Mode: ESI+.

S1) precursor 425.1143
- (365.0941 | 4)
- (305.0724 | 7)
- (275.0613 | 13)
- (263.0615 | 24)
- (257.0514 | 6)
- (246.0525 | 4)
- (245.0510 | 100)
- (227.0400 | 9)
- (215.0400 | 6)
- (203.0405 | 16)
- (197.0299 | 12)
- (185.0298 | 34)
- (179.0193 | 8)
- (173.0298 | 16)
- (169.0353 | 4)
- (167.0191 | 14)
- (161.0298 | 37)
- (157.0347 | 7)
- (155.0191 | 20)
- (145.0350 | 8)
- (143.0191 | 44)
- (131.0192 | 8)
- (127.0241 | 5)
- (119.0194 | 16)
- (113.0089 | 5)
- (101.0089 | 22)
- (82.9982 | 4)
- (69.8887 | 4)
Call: Mass differences fit C6H10O5 to 263.0615, C6H12O6 to 245.0510, C12H20O10 to 101.0089. Candidate ion formulas, none certain: C20H22N2NaO5S+ 0.11. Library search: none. Collision energy 27.5.

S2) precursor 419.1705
- (369.1334 | 3)
- (351.1232 | 3)
- (325.1072 | 4)
- (249.1123 | 5) (C14H17O4+)
- (189.0914 | 3)
- (167.0712 | 5) (C9H11O3+)
- (163.0392 | 33) (C9H7O3+)
- (161.0598 | 5) (C10H9O2+)
- (147.1171 | 3)
- (139.0392 | 100) (C7H7O3+)
- (131.0857 | 3)
- (123.0443 | 5) (C7H7O2+)
- (119.0859 | 3)
- (111.0445 | 4)
- (105.0702 | 5) (C8H9+)
- (97.0289 | 5) (C5H5O2+)
- (95.0861 | 3)
- (95.0494 | 2)
- (91.0548 | 4)
- (85.0290 | 5) (C4H5O2+)
- (83.0497 | 3)
- (81.0705 | 7) (C6H9+)
- (79.0548 | 4) (C6H7+)
- (70.0659 | 3)
- (69.0706 | 3)
- (67.0550 | 4)
- (55.0551 | 3)
- (55.0187 | 3)
Call: Likely formula C22H26O8 ([M+H]+, ion C22H27O8+). Confidence 0.76. Collision energy 27.5.

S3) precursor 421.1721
- (421.1709 | 11) (precursor)
- (403.1147 | 3)
- (379.1614 | 40) (C17H23N4O6+)
- (378.1537 | 41) (C17H22N4O6+•)
- (353.0757 | 4)
- (325.0820 | 3)
- (280.1175 | 4)
- (245.1007 | 3)
- (244.0958 | 100) (C12H12N4O2+•)
- (243.0879 | 47) (C12H11N4O2+)
- (216.1007 | 5)
- (216.0791 | 5)
- (207.1016 | 3)
- (199.0747 | 7)
- (193.0862 | 3)
- (187.0744 | 11) (C10H9N3O+•)
- (175.0754 | 3)
- (172.0872 | 6) (C10H10N3+)
- (171.0793 | 3)
- (163.0752 | 3)
- (161.0600 | 4) (C10H9O2+)
- (147.0444 | 5) (C9H7O2+)
- (137.0598 | 7) (C8H9O2+)
- (131.0492 | 3)
- (123.0445 | 8) (C7H7O2+)
- (119.0497 | 3)
- (107.0495 | 3)
- (70.0658 | 3)
Call: Likely formula C19H24N4O7 ([M+H]+, ion C19H25N4O7+). Confidence 0.88. Collision energy 27.5.
Possible structures for C19H24N4O7 [M+H]+ (probability): CC(=O)N1c2cc(C)c(C)cc2N(CC(O)C(O)C(O)CO)c2[nH]c(=O)[nH]c(=O)c21 (in silico) (0.20); something else (0.80)

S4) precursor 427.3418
- (427.3430 | 100) (precursor)
- (409.3312 | 14) (C25H45O4+)
- (371.3155 | 39) (C22H43O4+)
- (335.2942 | 24) (C22H39O2+)
- (317.2820 | 9)
- (307.3004 | 9) (C21H39O+)
- (149.1328 | 11) (C11H17+)
- (135.1171 | 18) (C10H15+)
- (125.0964 | 8) (C8H13O+)
- (123.1172 | 14) (C9H15+)
- (121.1015 | 24) (C9H13+)
- (111.1174 | 8) (C8H15+)
- (109.1015 | 23) (C8H13+)
- (107.0860 | 20) (C8H11+)
- (97.1018 | 31) (C7H13+)
- (97.0652 | 12) (C6H9O+)
- (95.0861 | 55) (C7H11+)
- (93.0706 | 25) (C7H9+)
- (85.1019 | 13) (C6H13+)
- (83.0862 | 38) (C6H11+)
- (81.0706 | 52) (C6H9+)
- (79.0550 | 18) (C6H7+)
- (71.0863 | 28) (C5H11+)
- (69.0707 | 49) (C5H9+)
- (67.0551 | 39) (C5H7+)
- (57.0708 | 44) (C4H9+)
- (57.0344 | 22) (C3H5O+)
- (55.0552 | 37) (C4H7+)
Call: Ion formula probably C25H47O5+. Collision energy 27.5.

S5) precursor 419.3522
- (419.3522 | 91) (precursor)
- (401.3419 | 7) (C27H45O2+)
- (191.1070 | 7) (C12H15O2+)
- (177.0908 | 8) (C11H13O2+)
- (167.0711 | 6) (C9H11O3+)
- (153.0548 | 100) (C8H9O3+)
- (152.0466 | 8)
- (141.0544 | 7) (C7H9O3+)
- (137.0596 | 15) (C8H9O2+)
- (125.1329 | 10) (C9H17+)
- (125.0600 | 35) (C7H9O2+)
- (121.0650 | 6) (C8H9O+)
- (111.1172 | 24) (C8H15+)
- (109.1014 | 7) (C8H13+)
- (105.0699 | 7) (C8H9+)
- (97.1019 | 38) (C7H13+)
- (95.0862 | 9) (C7H11+)
- (85.1018 | 18) (C6H13+)
- (83.0863 | 51) (C6H11+)
- (83.0133 | 21) (C4H3O2+)
- (81.0705 | 11) (C6H9+)
- (79.0550 | 8) (C6H7+)
- (71.0862 | 33) (C5H11+)
- (69.0707 | 56) (C5H9+)
- (69.0344 | 8) (C4H5O+)
- (67.0551 | 8) (C5H7+)
- (57.0708 | 51) (C4H9+)
- (55.0551 | 30) (C4H7+)
Call: Ion formula probably C27H47O3+. This spectrum alone may not be enough to confirm it. Confidence 0.64. Collision energy 27.5.
Possible structures for C27H46O3 [M+H]+ (probability): 7alpha,25-dihydroxycholesterol, CC(CCCC(C)(C)O)C1CCC2C3C(O)C=C4CC(O)CCC4(C)C3CCC12C (0.07); cholestan-6-oxo-3,5-diol (LMST01010126), CC(C)CCCC(C)C1CCC2C3CC(=O)C4(O)CC(O)CCC4(C)C3CCC12C (0.06); CC(C)CCCC(C)C1CCC2C3C=CC4(OO)CC(O)CCC4(C)C3CCC12C (0.03); cholest-5-ene-3beta,7alpha,26-triol, CC(CO)CCCC(C)C1CCC2C3C(O)C=C4CC(O)CCC4(C)C3CCC12C (0.03); CC(C)CCCC(C)C1CCC2C3C(O)C=C4CC(O)C(O)CC4(C)C3CCC12C (0.03); something else (0.78)

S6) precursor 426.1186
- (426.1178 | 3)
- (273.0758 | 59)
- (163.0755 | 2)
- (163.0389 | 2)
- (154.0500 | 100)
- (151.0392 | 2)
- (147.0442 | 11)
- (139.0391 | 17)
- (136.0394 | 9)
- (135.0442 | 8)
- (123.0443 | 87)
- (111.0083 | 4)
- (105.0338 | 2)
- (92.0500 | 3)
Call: Candidate ion formulas, none certain: C22H20NO8+ 0.89. Assuming C22H20NO8+: assigned ions: 273.0758 C15H13O5+, 154.0500 C7H8NO3+, 147.0442 C9H7O2+, 139.0391 C7H7O3+, 135.0442 C8H7O2+, 123.0443 C7H7O2+, 111.0083 C5H3O3+. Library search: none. Collision energy 27.5.

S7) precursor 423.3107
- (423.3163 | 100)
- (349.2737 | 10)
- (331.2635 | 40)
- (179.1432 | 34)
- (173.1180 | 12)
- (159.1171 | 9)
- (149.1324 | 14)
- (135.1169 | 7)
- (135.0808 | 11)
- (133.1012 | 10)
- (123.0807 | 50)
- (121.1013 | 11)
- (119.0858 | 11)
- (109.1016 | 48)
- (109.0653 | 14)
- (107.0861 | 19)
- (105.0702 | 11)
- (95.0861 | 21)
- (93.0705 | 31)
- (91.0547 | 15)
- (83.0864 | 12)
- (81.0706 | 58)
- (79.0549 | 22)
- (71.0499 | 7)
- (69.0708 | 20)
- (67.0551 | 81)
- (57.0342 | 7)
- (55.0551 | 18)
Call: Fragments with one fitting formula: 173.1180 C9H17O3+, 159.1171 C12H15+, 149.1324 C11H17+, 135.1169 C10H15+, 135.0808 C9H11O+, 133.1012 C10H13+, 123.0807 C8H11O+, 121.1013 C9H13+, 119.0858 C9H11+, 109.1016 C8H13+, 109.0653 C7H9O+, 107.0861 C8H11+, 105.0702 C8H9+, 95.0861 C7H11+, 93.0705 C7H9+, 91.0547 C7H7+. Formula: undetermined. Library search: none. Collision energy 27.5.

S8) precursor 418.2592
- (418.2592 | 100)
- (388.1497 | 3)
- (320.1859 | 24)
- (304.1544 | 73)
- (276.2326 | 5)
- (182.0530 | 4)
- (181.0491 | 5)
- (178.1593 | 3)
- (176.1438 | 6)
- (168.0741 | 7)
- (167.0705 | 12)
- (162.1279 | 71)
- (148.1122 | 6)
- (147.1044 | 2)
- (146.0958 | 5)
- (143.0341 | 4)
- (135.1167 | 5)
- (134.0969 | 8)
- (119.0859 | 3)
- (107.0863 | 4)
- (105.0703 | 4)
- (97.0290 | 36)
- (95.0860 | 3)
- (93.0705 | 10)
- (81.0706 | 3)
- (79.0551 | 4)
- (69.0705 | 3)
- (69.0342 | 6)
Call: Candidate ion formulas, none certain: C24H36NO5+ 0.87. Assuming C24H36NO5+: assigned ions: 320.1859 C18H26NO4+, 304.1544 C17H22NO4+, 276.2326 C18H30NO+, 181.0491 C9H9O4+, 178.1593 C12H20N+, 176.1438 C12H18N+, 167.0705 C9H11O3+, 162.1279 C11H16N+, 143.0341 C6H7O4+, 135.1167 C10H15+, 119.0859 C9H11+, 107.0863 C8H11+, 105.0703 C8H9+, 97.0290 C5H5O2+, 95.0860 C7H11+, 93.0705 C7H9+, 81.0706 C6H9+, 79.0551 C6H7+, 69.0342 C4H5O+. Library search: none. Collision energy 27.5.

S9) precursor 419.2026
- (419.2013 | 7) (precursor)
- (258.1524 | 2)
- (257.1497 | 100) (C12H21N2O4+)
- (239.1385 | 3)
- (225.1236 | 12) (C11H17N2O3+)
- (211.1444 | 6) (C11H19N2O2+)
- (207.1127 | 4) (C11H15N2O2+)
- (179.1182 | 6) (C10H15N2O+)
- (163.1231 | 5) (C10H15N2+)
- (137.1073 | 4) (C8H13N2+)
- (127.0505 | 45) (C5H7N2O2+)
- (85.0293 | 2)
- (81.0706 | 9) (C6H9+)
- (81.0454 | 51) (C4H5N2+)
- (71.0500 | 3)
- (61.0293 | 2)
Call: Likely formula C18H30N2O9 ([M+H]+, ion C18H31N2O9+). Confidence 0.84. Collision energy 27.5.

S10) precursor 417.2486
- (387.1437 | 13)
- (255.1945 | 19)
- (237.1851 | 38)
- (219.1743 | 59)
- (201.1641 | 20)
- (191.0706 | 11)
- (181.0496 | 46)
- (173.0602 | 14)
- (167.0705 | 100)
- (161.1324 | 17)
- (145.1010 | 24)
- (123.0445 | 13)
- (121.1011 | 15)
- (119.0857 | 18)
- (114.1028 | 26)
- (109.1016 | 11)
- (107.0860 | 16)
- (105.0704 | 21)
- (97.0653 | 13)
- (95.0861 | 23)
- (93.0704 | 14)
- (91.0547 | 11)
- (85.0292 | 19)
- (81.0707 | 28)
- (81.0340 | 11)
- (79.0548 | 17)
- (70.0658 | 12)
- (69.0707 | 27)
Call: Mass differences fit C6H12O6 to 237.1851. Fragments with one fitting formula: 161.1324 C12H17+, 145.1010 C11H13+, 123.0445 C7H7O2+, 121.1011 C9H13+, 119.0857 C9H11+, 114.1028 C5H12N3+, 109.1016 C8H13+, 107.0860 C8H11+, 105.0704 C8H9+, 97.0653 C6H9O+, 95.0861 C7H11+, 93.0704 C7H9+, 91.0547 C7H7+, 81.0340 C5H5O+, 79.0548 C6H7+. Formula: undetermined. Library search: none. Collision energy 27.5.

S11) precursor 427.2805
- (399.2853 | 5) (C21H39N2O5+)
- (314.1962 | 10) (C16H28NO5+)
- (214.1438 | 26) (C11H20NO3+)
- (186.1489 | 74) (C10H20NO2+)
- (86.0971 | 100) (C5H12N+)
- (73.0655 | 2)
- (69.0707 | 7) (C5H9+)
Call: Likely formula C22H38N2O6 ([M+H]+, ion C22H39N2O6+). Confidence 0.84. Collision energy 27.5.
Possible structures for C22H38N2O6 [M+H]+ (probability): Angolide, CCC(C)C1N=C(O)C(C(C)C)OC(=O)C(C(C)CC)N=C(O)C(C(C)C)OC1=O (0.43); CC(C)C1OC(=O)C(C(C)C)N(C)C(=O)C(C(C)C)OC(=O)C(C(C)C)N(C)C1=O (0.16); something else (0.41)

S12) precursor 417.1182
- (399.1073 | 10) (C21H19O8+)
- (381.0962 | 15) (C21H17O7+)
- (355.0811 | 16) (C19H15O7+)
- (353.1020 | 11) (C20H17O6+)
- (309.0758 | 19) (C18H13O5+)
- (307.0965 | 6) (C19H15O4+)
- (301.0707 | 9) (C16H13O6+)
- (295.0600 | 11) (C17H11O5+)
- (281.0810 | 8) (C17H13O4+)
- (267.0653 | 9) (C16H11O4+)
- (263.0546 | 23) (C13H11O6+)
- (255.0654 | 9) (C15H11O4+)
- (245.0447 | 16) (C13H9O5+)
- (239.0708 | 8) (C15H11O3+)
- (219.0290 | 15) (C11H7O5+)
- (203.0338 | 10) (C11H7O4+)
- (191.0341 | 10) (C10H7O4+)
- (183.0289 | 10) (C8H7O5+)
- (177.0184 | 14) (C9H5O4+)
- (165.0184 | 38) (C8H5O4+)
- (163.0395 | 7) (C9H7O3+)
- (153.0187 | 7) (C7H5O4+)
- (139.0390 | 8) (C7H7O3+)
- (135.0442 | 18) (C8H7O2+)
- (123.0445 | 7) (C7H7O2+)
- (121.0284 | 7) (C7H5O2+)
- (107.0496 | 100) (C7H7O+)
- (69.0343 | 73) (C4H5O+)
Call: Likely formula C21H20O9 ([M+H]+, ion C21H21O9+). Confidence 0.84. Collision energy 27.5.

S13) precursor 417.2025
- (417.2041 | 6) (precursor)
- (241.0319 | 2)
- (222.1116 | 2)
- (191.0703 | 6) (C11H11O3+)
- (177.0549 | 2)
- (151.0395 | 2)
- (147.0444 | 2)
- (127.1233 | 41) (C7H15N2+)
- (123.0444 | 5) (C7H7O2+)
- (84.0815 | 100) (C5H10N+)
- (58.0661 | 3)
Call: Ion formula probably C22H29N2O6+. Confidence 0.62. Collision energy 27.5.

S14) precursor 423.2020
- (355.1534 | 3)
- (233.1174 | 3)
- (219.1015 | 2)
- (201.0910 | 2)
- (193.0864 | 16) (C11H13O3+)
- (181.0866 | 5) (C10H13O3+)
- (175.0758 | 2)
- (168.0751 | 3)
- (167.0705 | 100) (C9H11O3+)
- (163.0756 | 13) (C10H11O2+)
- (161.0600 | 5) (C10H9O2+)
- (152.0473 | 2)
- (151.0755 | 3)
- (145.0656 | 3)
- (137.0599 | 3)
- (133.0652 | 5) (C9H9O+)
- (131.0493 | 7) (C9H7O+)
- (124.0521 | 4)
- (123.0443 | 10) (C7H7O2+)
- (115.0546 | 3)
- (114.1030 | 6)
- (107.0496 | 9) (C7H7O+)
- (106.0418 | 2)
- (105.0704 | 6) (C8H9+)
- (103.0546 | 4) (C8H7+)
- (91.0548 | 2)
- (79.0549 | 5) (C6H7+)
- (78.0475 | 4)
Call: [M+H]+ of C22H30O8; best candidate, uncertain: 5,5'-Dimethoxysecoisolariciresinol, COc1cc(CC(CO)C(CO)Cc2cc(OC)c(O)c(OC)c2)cc(OC)c1O. Confidence 0.55. Collision energy 27.5.
Possible structures for C22H30O8 [M+H]+ (probability): 5,5'-Dimethoxysecoisolariciresinol, COc1cc(CC(CO)C(CO)Cc2cc(OC)c(O)c(OC)c2)cc(OC)c1O (0.55); COc1cc(CC(O)C(O)CC(O)CCc2cc(OC)c(O)c(OC)c2)ccc1O (0.04); something else (0.41)

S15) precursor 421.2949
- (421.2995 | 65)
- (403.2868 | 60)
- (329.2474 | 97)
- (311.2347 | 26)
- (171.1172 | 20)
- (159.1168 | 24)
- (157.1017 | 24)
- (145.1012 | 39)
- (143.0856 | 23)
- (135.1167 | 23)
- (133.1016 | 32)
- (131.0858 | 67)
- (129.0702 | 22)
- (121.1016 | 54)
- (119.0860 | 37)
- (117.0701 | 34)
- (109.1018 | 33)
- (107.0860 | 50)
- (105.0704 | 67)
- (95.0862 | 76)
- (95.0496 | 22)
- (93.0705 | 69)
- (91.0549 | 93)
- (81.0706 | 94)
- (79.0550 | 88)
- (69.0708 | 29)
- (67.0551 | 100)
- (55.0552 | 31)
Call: Fragments with one fitting formula: 171.1172 C13H15+, 159.1168 C12H15+, 157.1017 C12H13+, 145.1012 C11H13+, 143.0856 C11H11+, 135.1167 C10H15+, 133.1016 C10H13+, 131.0858 C10H11+, 129.0702 C10H9+, 121.1016 C9H13+, 119.0860 C9H11+, 117.0701 C9H9+, 109.1018 C8H13+, 107.0860 C8H11+, 105.0704 C8H9+, 95.0862 C7H11+, 95.0496 C6H7O+, 93.0705 C7H9+. Formula: undetermined. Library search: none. Collision energy 27.5.

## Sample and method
Source given for the study: Saraca dives
Instrument: Q Exactive
Title: Reference metabolome of Saraca dives, several tissues, redundant spectra removed
